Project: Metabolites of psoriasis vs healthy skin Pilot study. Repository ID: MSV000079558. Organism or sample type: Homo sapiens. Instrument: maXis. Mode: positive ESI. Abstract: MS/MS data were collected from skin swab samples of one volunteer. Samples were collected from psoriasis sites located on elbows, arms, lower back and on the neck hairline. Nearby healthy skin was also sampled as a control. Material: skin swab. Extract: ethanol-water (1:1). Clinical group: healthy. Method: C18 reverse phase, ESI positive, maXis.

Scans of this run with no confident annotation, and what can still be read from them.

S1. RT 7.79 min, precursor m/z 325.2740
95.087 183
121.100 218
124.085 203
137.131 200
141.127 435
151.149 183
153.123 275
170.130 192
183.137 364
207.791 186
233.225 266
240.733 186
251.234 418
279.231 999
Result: Best ion formula, uncertain: C20H37O3+. Some main peaks are unassigned, so the spectrum may be mixed.

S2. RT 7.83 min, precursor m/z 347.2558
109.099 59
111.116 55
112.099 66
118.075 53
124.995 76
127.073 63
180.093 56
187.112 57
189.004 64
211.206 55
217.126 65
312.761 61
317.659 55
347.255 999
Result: Best ion formula, uncertain: C20H36NaO3+. Another ion of the same compound would help confirm this.

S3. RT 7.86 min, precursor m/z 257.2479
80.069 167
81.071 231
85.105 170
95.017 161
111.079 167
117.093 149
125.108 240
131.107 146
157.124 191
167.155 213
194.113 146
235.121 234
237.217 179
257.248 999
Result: Ion formula C16H33O2+; adduct and structure open. This scan alone may not settle the call. Some main peaks are unassigned, so the spectrum may be mixed.

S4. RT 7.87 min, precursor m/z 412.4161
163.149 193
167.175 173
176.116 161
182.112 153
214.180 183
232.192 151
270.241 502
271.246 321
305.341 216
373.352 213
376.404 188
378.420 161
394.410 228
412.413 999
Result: Best ion formula, uncertain: C26H54NO2+. Some main peaks are unassigned, so the spectrum may be mixed.

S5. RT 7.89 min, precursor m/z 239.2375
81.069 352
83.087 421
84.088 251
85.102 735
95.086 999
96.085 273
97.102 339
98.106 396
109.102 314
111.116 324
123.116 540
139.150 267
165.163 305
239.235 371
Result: Likely formula C16H30O ([M+H]+, ion C16H31O+).

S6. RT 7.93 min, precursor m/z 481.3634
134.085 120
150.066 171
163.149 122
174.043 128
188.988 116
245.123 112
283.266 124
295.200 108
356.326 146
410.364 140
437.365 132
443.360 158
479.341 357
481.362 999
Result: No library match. No formula scored well. By mass alone: 163.149 C12H19+.

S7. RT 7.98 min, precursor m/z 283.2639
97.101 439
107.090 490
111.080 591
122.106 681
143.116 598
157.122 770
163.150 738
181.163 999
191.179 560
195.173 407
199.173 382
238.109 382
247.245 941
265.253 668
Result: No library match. No formula scored well. Losses from the precursor: H2O to 265.253. By mass alone: 97.101 C7H13+.

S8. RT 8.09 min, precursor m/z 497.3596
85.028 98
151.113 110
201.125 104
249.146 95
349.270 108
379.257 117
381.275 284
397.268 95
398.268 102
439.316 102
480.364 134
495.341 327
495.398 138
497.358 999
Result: Best ion formula, uncertain: C30H50NaO4+. Another ion of the same compound would help confirm this.

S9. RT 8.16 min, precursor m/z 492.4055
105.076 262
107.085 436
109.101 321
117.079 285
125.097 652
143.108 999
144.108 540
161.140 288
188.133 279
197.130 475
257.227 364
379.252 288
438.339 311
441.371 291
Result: Best ion formula, uncertain: C30H54NO4+. Some main peaks are unassigned, so the spectrum may be mixed.

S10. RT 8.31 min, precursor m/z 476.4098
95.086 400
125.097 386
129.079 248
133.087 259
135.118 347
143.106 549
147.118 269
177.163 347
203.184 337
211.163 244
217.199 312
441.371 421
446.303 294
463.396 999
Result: Best ion formula, uncertain: C30H54NO3+. Some main peaks are unassigned, so the spectrum may be mixed.

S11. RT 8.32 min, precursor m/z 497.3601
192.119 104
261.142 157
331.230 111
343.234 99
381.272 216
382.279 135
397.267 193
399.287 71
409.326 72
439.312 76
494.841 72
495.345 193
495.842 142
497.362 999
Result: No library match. No formula scored well.

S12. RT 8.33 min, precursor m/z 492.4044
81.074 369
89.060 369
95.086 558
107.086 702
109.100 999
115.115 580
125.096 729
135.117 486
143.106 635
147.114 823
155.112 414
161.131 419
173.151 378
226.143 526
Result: Best ion formula, uncertain: C30H54NO4+.

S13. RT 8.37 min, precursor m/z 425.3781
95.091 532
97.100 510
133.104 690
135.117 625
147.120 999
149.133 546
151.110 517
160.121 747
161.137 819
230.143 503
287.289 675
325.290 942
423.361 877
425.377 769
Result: Best ion formula, uncertain: C30H49O+. Some main peaks are unassigned, so the spectrum may be mixed.

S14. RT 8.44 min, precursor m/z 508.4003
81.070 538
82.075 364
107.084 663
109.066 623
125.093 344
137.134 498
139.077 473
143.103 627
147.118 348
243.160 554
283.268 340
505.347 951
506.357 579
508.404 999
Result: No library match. No formula scored well. By mass alone: 81.070 C6H9+.

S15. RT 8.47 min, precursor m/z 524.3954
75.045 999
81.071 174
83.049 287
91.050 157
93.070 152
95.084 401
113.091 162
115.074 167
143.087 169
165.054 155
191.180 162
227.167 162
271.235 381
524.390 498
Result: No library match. No formula scored well. By mass alone: 93.070 C7H9+, 83.049 C5H7O+.

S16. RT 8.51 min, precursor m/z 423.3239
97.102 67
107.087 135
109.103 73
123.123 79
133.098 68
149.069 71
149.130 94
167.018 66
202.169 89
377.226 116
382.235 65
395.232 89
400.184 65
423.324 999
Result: Best ion formula, uncertain: C27H44NaO2+. Another ion of the same compound would help confirm this.

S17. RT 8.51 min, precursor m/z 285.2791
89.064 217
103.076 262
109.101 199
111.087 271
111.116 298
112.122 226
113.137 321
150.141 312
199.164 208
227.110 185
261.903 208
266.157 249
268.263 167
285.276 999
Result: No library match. No formula scored well. By mass alone: 111.116 C8H15+, 103.076 C5H11O2+.

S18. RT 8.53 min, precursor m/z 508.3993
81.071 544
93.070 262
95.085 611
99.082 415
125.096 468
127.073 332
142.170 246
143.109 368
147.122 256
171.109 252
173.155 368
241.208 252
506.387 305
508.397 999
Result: Best ion formula, uncertain: C30H54NO5+.

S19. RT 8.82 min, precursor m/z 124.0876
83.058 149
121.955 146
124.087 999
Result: Best ion formula, uncertain: C6H10N3+. This scan alone may not settle the call.

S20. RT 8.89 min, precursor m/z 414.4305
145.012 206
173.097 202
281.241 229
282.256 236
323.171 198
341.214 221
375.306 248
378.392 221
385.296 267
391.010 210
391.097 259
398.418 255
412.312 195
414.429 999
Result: Best ion formula, uncertain: C26H56NO2+. This scan alone may not settle the call. Some main peaks are unassigned, so the spectrum may be mixed.

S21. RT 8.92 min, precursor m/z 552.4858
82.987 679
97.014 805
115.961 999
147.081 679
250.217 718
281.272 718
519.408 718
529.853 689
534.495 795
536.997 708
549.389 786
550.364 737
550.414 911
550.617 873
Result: Best ion formula, uncertain: C30H66NO7+. This scan alone may not settle the call. Some main peaks are unassigned, so the spectrum may be mixed.

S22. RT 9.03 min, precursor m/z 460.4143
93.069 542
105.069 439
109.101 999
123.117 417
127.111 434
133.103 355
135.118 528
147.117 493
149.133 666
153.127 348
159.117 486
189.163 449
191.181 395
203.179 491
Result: Ion formula C30H54NO2+; adduct and structure open.

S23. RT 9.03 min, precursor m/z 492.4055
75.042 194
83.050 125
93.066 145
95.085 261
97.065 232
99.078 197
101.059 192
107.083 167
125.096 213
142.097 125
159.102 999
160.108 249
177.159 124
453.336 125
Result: Best ion formula, uncertain: C30H54NO4+.

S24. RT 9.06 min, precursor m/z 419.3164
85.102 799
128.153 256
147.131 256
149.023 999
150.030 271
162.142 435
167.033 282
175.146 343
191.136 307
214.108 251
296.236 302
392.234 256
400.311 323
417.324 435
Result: Likely formula C26H42O4 ([M+H]+, ion C26H43O4+). Some main peaks are unassigned, so the spectrum may be mixed.

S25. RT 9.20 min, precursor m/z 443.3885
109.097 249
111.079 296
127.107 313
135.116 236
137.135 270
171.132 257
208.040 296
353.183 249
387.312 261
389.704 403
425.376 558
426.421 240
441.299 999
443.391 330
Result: Best ion formula, uncertain: C30H51O2+. Some main peaks are unassigned, so the spectrum may be mixed.

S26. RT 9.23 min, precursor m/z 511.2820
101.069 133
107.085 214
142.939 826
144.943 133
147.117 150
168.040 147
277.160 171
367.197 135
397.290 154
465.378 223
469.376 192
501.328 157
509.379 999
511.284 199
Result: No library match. No formula scored well. By mass alone: 168.040 C6H6N3O3+, 147.117 C11H15+, 107.085 C8H11+.

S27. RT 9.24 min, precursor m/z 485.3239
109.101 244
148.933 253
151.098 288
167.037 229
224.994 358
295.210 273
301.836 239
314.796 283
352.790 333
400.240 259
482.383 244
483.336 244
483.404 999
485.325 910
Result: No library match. No formula scored well. By mass alone: 151.098 C7H11N4+, 109.101 C8H13+.

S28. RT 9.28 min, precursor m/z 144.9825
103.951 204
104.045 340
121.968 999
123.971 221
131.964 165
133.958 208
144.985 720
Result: Probably not a sample metabolite as such: iron adduct ion, FeC3H7NO2+. This scan alone may not settle the call. (p = 0.93)

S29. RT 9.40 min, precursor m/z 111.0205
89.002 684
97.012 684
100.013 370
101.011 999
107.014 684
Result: Best ion formula, uncertain: C2H8O3P+. This scan alone may not settle the call. Some main peaks are unassigned, so the spectrum may be mixed.
